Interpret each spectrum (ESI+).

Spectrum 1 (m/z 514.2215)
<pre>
145.0609	0.27 <C5H9N2O3+>
147.1166	0.34 <C11H15+>
149.0593	0.31 <C9H9O2+>
151.0754	0.80 <C9H11O2+>
162.0225	0.60 <C5H8NO3S+>
165.1277	0.78 <C11H17O+>
177.0560	0.41
179.0486	0.76
207.1386	0.87 <C13H19O2+>
233.0602	0.37
237.0948	0.35 <C13H17O2S+>
365.1542	1.00 <C18H25N2O4S+>
367.1686	0.43 <C18H27N2O4S+>
439.1897	0.34 <C21H31N2O6S+>
</pre>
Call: C23H36N3O8S+; most likely C23H35N3O8S as [M+H]+. No structure assigned. Class: Carboxylic acids and derivatives. This scan alone may not settle the call. Observed at 223 s.

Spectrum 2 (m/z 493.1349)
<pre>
107.0491	0.04
135.0439	0.17 <C8H7O2+>
136.0502	0.04
199.0765	0.07
227.0710	0.05 <C14H11O3+>
245.0815	1.00 <C14H13O4+>
246.0847	0.17
</pre>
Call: Ion formula probably C23H25O12+. Observed at 223 s.

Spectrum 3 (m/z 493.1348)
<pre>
107.0491	0.04 <C7H7O+>
135.0438	0.21 <C8H7O2+>
136.0508	0.06
199.0757	0.08 <C13H11O2+>
227.0709	0.06 <C14H11O3+>
245.0813	1.00 <C14H13O4+>
246.0851	0.16
</pre>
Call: Ion formula probably C23H25O12+. Observed at 224 s.

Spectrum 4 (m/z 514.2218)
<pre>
139.1110	0.25 <C9H15O+>
144.0485	0.58 <C6H10NOS+>
162.0223	0.43 <C5H8NO3S+>
172.0433	0.30 <C7H10NO2S+>
179.0495	1.00
183.0479	0.45 <C9H11O2S+>
189.1274	0.23 <C13H17O+>
207.1375	0.93 <C13H19O2+>
233.0604	0.35 <C16H9O2+>
239.1107	0.84 <C13H19O2S+>
282.1503	0.37
385.1786	0.69 <C18H29N2O5S+>
439.1894	0.86 <C21H31N2O6S+>
514.2238	0.33 <precursor>
</pre>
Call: C23H36N3O8S+; most likely C23H35N3O8S as [M+H]+. No structure assigned. Class: Carboxylic acids and derivatives. Observed at 225 s.

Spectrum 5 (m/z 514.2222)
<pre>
139.1115	0.37 <C9H15O+>
144.0479	0.57 <C6H10NOS+>
162.0225	0.40 <C5H8NO3S+>
172.0428	0.35 <C7H10NO2S+>
179.0487	0.98
183.0483	0.54 <C9H11O2S+>
207.1385	1.00 <C13H19O2+>
233.0603	0.36 <C16H9O2+>
239.1107	0.89 <C13H19O2S+>
282.1527	0.28 <C15H24NO2S+>
385.1798	0.51 <C18H29N2O5S+>
439.1909	0.88 <C21H31N2O6S+>
440.1944	0.25
514.2225	0.33 <precursor>
</pre>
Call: C23H36N3O8S+; most likely C23H35N3O8S as [M+H]+. No structure assigned. Class: Carboxylic acids and derivatives. Observed at 226 s.

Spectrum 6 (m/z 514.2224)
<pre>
119.0856	0.44 <C9H11+>
135.0802	0.28 <C9H11O+>
144.0480	0.32 <C6H10NOS+>
147.1172	0.42 <C11H15+>
162.0220	0.54 <C5H8NO3S+>
179.0487	1.00
183.0481	0.29 <C9H11O2S+>
193.1235	0.23
207.1386	0.56 <C13H19O2+>
233.0589	0.43
239.1101	0.42 <C13H19O2S+>
308.0918	0.36 <C10H18N3O6S+>
385.1791	0.25 <C18H29N2O5S+>
439.1897	0.40 <C21H31N2O6S+>
</pre>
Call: C23H36N3O8S+; most likely C23H35N3O8S as [M+H]+. No structure assigned. Class: Carboxylic acids and derivatives. Observed at 227 s.

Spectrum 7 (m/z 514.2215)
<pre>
144.0479	0.29 <C6H10NOS+>
162.0220	0.46 <C5H8NO3S+>
163.1121	0.48 <C11H15O+>
179.0488	0.87
183.0478	0.25 <C9H11O2S+>
205.1230	0.50 <C13H17O2+>
207.1386	0.62 <C13H19O2+>
233.0598	0.53
239.1106	0.40 <C13H19O2S+>
245.0596	0.32
365.1542	1.00 <C18H25N2O4S+>
437.1756	0.36 <C21H29N2O6S+>
439.1909	0.65 <C21H31N2O6S+>
512.2141	0.41
</pre>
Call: C23H36N3O8S+; most likely C23H35N3O8S as [M+H]+. No structure assigned. Class: Carboxylic acids and derivatives. Observed at 229 s.

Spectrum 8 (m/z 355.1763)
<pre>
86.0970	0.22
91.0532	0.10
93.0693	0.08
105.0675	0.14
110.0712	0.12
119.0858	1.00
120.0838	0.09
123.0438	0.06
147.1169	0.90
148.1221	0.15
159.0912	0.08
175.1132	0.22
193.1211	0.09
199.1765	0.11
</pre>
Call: Precursor loses C6H12O6 to 175.1132. Small ions: 159.0912 C10H11N2+, 147.1169 C11H15+, 119.0858 C9H11+, 110.0712 C5H8N3+, 93.0693 C7H9+, 86.0970 C5H12N+. Often a marker: 86.0970 (leucine or isoleucine immonium); isomers are possible. Observed at 231 s.

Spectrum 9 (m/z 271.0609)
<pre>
105.0307	0.08
117.0338	0.09 <C8H5O+>
123.0445	0.32 <C7H7O2+>
135.0437	0.19 <C8H7O2+>
137.0229	1.00 <C7H5O3+>
145.0267	0.06
153.0679	0.07
163.0387	0.34 <C9H7O3+>
197.0580	0.12
215.0718	0.07
225.0571	0.09
227.0706	0.08 <C14H11O3+>
253.0477	0.09
271.0618	0.22 <precursor>
</pre>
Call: The ion is C15H11O5+. This scan alone may not settle the call. Observed at 241 s.

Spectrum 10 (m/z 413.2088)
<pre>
120.0799	0.17 <C8H10N+>
130.0655	0.15 <C9H8N+>
144.0803	1.00 <C10H10N+>
149.0598	0.95 <C9H9O2+>
202.0846	0.16
218.0993	0.14
220.1141	0.22
234.1251	0.15 <C14H18O3+•>
246.1287	0.17 <C18H16N+>
248.1425	0.22 <C18H18N+>
252.1248	0.22 <C16H16N2O+•>
271.0596	0.50 <C15H11O5+>
321.1690	0.13 <C18H25O5+>
378.1718	0.28 <C23H24NO4+>
</pre>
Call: Ion formula probably C23H29N2O5+. Observed at 252 s.

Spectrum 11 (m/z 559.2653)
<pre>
105.0698	0.11 <C8H9+>
119.0858	0.88 <C9H11+>
130.0665	0.15
144.0805	1.00 <C10H10N+>
147.1169	0.91 <C11H15+>
148.1222	0.10
175.1113	0.52 <C12H15O+>
188.0710	0.09 <C11H10NO2+>
193.1234	0.20 <C12H17O2+>
200.0698	0.15 <C12H10NO2+>
217.0980	0.26 <C12H13N2O2+>
542.2410	0.57 <C29H36NO9+>
543.2433	0.27
559.2657	0.36 <precursor>
</pre>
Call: C29H39N2O9+; most likely C29H38N2O9 as [M+H]+. No structure assigned. This scan alone may not settle the call. Observed at 254 s.

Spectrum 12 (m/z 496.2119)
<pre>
101.0964	0.15 <C6H13O+>
145.0592	0.17
147.0805	0.13 <C10H11O+>
147.1160	0.20 <C11H15+>
159.1163	0.13 <C12H15+>
162.0233	0.16
171.1399	0.25
179.0474	0.25
187.1134	0.19
189.1283	1.00 <C13H17O+>
190.1309	0.24
233.0608	0.11 <C16H9O2+>
367.1694	0.30 <C18H27N2O4S+>
421.1796	0.13 <C21H29N2O5S+>
</pre>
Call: Ion formula probably C23H34N3O7S+. Class: Carboxylic acids and derivatives. Observed at 255 s.

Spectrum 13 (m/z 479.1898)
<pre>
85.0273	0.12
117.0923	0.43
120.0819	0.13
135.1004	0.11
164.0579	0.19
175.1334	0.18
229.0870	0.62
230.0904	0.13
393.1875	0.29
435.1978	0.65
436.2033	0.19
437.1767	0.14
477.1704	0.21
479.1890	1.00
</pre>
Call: Precursor loses CO2 to 435.1978, C3H2O3 to 393.1875. Observed at 257 s.

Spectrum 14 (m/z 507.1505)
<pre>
85.0281	0.14 <C4H5O2+>
109.0281	0.22 <C6H5O2+>
123.0440	1.00 <C7H7O2+>
127.0389	0.59 <C6H7O3+>
131.0492	0.15 <C9H7O+>
145.0497	0.25 <C6H9O4+>
147.0433	0.31 <C9H7O2+>
149.0598	0.63 <C9H9O2+>
159.0291	0.40 <C6H7O5+>
165.0551	0.47 <C9H9O3+>
189.0549	0.27 <C11H9O3+>
231.0582	0.19
259.0965	0.19 <C15H15O4+>
325.1076	0.14 <C19H17O5+>
</pre>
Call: Ion formula probably C24H27O12+. Observed at 260 s.

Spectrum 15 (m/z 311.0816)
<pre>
92.0499	0.17 <C6H6N+ from *c1ccc(N)cc1>
108.0446	0.40 <C6H6NO+>
110.0594	0.03
141.0538	0.04 <C7H9O3+>
154.0609	0.12 <C6H8N3O2+ from *Nc1cc(OC)nc(OC)n1>
155.0692	0.08
156.0118	0.38 <C6H6NO2S+ from *S(=O)(=O)c1ccc(N)cc1>
156.0768	1.00 <C6H10N3O2+ from *Nc1cc(OC)nc(OC)n1>
157.0784	0.05
173.0587	0.08
218.0235	0.07 <C6H8N3O4S+ from *S(=O)(=O)Nc1cc(OC)nc(OC)n1>
230.0779	0.06
245.1053	0.14
311.0801	0.14 <precursor>
</pre>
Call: [M+H]+ of C12H14N4O4S, probably Sulfadimethoxine, COc1cc(NS(=O)(=O)c2ccc(N)cc2)nc(OC)n1. Class: Benzene and substituted derivatives. Observed at 263 s.
Structure candidates for C12H14N4O4S [M+H]+, most likely first: Sulfadimethoxine, COc1cc(NS(=O)(=O)c2ccc(N)cc2)nc(OC)n1, p=79%; sulphamoprine, COc1cc(OC)nc(NS(=O)(=O)c2ccc(N)cc2)n1, p=9%; Sulfadoxine, COc1ncnc(NS(=O)(=O)c2ccc(N)cc2)c1OC, p=5%; none of these, p=7%

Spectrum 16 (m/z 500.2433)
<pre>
95.0856	0.21 <C7H11+>
109.1003	0.41 <C8H13+>
123.1165	0.24 <C9H15+>
135.1170	0.21 <C10H15+>
145.0611	0.37 <C5H9N2O3+>
151.1110	0.22 <C10H15O+>
162.0218	0.26 <C5H8NO3S+>
165.1647	0.27 <C12H21+>
175.1472	0.26
177.0333	0.30
179.0482	0.33 <C5H11N2O3S+>
193.1592	1.00 <C13H21O+>
308.0925	0.28
371.2011	0.35 <C18H31N2O4S+>
</pre>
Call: Ion formula probably C23H38N3O7S+. Class: Carboxylic acids and derivatives. Observed at 273 s.

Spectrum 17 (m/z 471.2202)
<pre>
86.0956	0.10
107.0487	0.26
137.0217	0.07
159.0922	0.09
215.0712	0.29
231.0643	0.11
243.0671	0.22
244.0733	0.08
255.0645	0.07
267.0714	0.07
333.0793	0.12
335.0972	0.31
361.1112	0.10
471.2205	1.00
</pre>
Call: Small ions: 159.0922 C10H11N2+. Often a marker: 159.0922 (tryptophan immonium); isomers are possible. Observed at 278 s.

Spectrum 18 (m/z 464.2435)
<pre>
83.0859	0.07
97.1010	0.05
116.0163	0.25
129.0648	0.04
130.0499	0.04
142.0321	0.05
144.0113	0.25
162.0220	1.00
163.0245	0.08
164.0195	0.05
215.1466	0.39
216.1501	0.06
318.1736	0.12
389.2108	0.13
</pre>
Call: Formula candidates: C20H38N3O7S+ (score 0.09, explains 91%). Precursor loses C2H5NO2 to 389.2108. Small ions: 97.1010 C7H13+, 83.0859 C6H11+. Observed at 279 s.

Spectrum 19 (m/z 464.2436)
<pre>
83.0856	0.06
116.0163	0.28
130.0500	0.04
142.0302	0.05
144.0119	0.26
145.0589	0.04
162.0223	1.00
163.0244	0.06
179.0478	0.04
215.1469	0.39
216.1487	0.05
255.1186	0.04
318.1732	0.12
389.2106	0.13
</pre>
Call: Precursor loses C2H5NO2 to 389.2106. Small ions: 83.0856 C6H11+. Observed at 281 s.

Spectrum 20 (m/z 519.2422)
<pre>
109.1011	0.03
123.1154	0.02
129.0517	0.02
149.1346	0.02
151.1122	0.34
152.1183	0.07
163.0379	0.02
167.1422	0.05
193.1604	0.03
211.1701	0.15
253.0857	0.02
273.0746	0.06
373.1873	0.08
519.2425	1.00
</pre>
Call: Small ions: 151.1122 C10H15O+, 109.1011 C8H13+. Observed at 282 s.

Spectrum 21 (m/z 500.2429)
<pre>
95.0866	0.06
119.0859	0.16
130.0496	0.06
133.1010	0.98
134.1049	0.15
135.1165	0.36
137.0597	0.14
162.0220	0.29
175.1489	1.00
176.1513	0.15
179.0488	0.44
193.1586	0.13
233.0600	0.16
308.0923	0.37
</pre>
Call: Small ions: 135.1165 C10H15+, 133.1010 C10H13+, 130.0496 C5H8NO3+, 119.0859 C9H11+. Observed at 283 s.

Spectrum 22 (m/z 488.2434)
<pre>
107.0847	0.11 <C8H11+>
113.0426	0.13 <C6H9S+>
116.0151	0.22
123.0432	0.11 <C7H7O2+>
131.0520	0.09 <C6H11OS+>
144.0112	0.25 <C5H6NO2S+>
145.0619	0.17
162.0223	1.00 <C5H8NO3S+>
163.1485	0.11 <C12H19+>
231.0634	0.19 <C11H9N3O3+•>
239.1472	0.18 <C14H23OS+>
256.1744	0.34
342.1774	0.14
413.2104	0.17 <C20H33N2O5S+>
</pre>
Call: Ion formula probably C22H38N3O7S+. Class: Carboxylic acids and derivatives. Observed at 283 s.

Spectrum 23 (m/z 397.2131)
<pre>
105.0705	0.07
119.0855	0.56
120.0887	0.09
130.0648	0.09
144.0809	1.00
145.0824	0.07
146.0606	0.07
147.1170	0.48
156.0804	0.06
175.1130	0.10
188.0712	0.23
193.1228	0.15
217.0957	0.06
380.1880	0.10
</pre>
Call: Small ions: 156.0804 C11H10N+, 147.1170 C11H15+, 144.0809 C10H10N+, 130.0648 C9H8N+, 119.0855 C9H11+, 105.0705 C8H9+. Observed at 288 s.

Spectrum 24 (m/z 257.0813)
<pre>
91.0536	0.03
119.0485	0.14 <C8H7O+>
137.0232	1.00 <C7H5O3+>
138.0269	0.04
147.0440	0.28 <C9H7O2+>
211.0774	0.04
257.0810	0.10 <precursor>
</pre>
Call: [M+H]+ of C15H12O4; probably isoliquiritigenin, O=C(C=Cc1ccc(O)cc1)c1ccc(O)cc1O or a near isomer. Observed at 314 s.
Structure candidates for C15H12O4 [M+H]+, most likely first: isoliquiritigenin, O=C(C=Cc1ccc(O)cc1)c1ccc(O)cc1O, p=21%; Liquiritigenin, O=C1CC(c2ccc(O)cc2)Oc2cc(O)ccc21, p=12%; none of these, p=67%

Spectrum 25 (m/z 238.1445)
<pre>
109.0647	0.09 <C7H9O+>
121.0889	0.03
136.1115	0.20 <C9H14N+>
137.0965	0.05 <C9H13O+>
148.0759	0.17 <C9H10NO+>
149.0825	0.03
150.1276	0.05 <C10H16N+>
178.1231	1.00 <C11H16NO+>
179.1261	0.10
238.1451	0.13 <precursor>
</pre>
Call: C13H20NO3+; most likely C13H19NO3 as [M+H]+. No structure assigned. Observed at 325 s.

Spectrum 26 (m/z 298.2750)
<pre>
79.0539	0.06 <C6H7+>
81.0699	0.08 <C6H9+>
82.0646	0.08 <C5H8N+>
91.0539	0.06 <C7H7+>
93.0702	0.07 <C7H9+>
95.0859	0.09 <C7H11+>
105.0697	0.06 <C8H9+>
121.1002	0.04
122.0974	0.05 <C8H12N+>
250.2531	0.36 <C17H32N+>
251.2550	0.07
262.2538	0.22 <C18H32N+>
280.2641	1.00 <C18H34NO+>
281.2673	0.13
</pre>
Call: A weak lead: SPB 18:2;O2, C18H35NO2, [M+H]+. Observed at 378 s.

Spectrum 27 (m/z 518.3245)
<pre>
86.0966	0.03
104.1069	0.19 <C5H14NO+>
125.0000	0.05 <C2H6O4P+>
146.9816	0.06
184.0735	1.00 <C5H15NO4P+>
185.0774	0.06
258.1092	0.04
311.2596	0.05 <C19H35O3+>
457.2323	0.04
500.3146	0.05 <C26H47NO6P+>
518.3246	0.27 <precursor>
</pre>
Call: C26H49NO7P+; most likely C26H48NO7P as [M+H]+. No structure assigned. Class: Glycerophospholipids. Observed at 389 s.

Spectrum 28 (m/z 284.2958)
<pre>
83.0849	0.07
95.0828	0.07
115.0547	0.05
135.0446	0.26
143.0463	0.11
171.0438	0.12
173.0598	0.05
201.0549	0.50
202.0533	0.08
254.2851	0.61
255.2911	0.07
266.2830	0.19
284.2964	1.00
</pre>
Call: Ion formula probably C18H38NO+. Possibly formed in the source. Observed at 409 s.

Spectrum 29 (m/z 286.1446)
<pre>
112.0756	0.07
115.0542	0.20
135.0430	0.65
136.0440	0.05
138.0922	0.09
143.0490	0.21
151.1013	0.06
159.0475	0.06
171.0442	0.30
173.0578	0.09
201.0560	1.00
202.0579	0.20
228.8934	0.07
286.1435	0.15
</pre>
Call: Ion formula probably C17H20NO3+. The call may need more than this one scan. Observed at 578 s.

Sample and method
Source given for the study: food metagenome
Instrument: maXis
Method: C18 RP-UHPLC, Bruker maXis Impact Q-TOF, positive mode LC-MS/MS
Material: food and beverage
Extract: ethanol
Title: Global Foodomics dataset 3500
Accession: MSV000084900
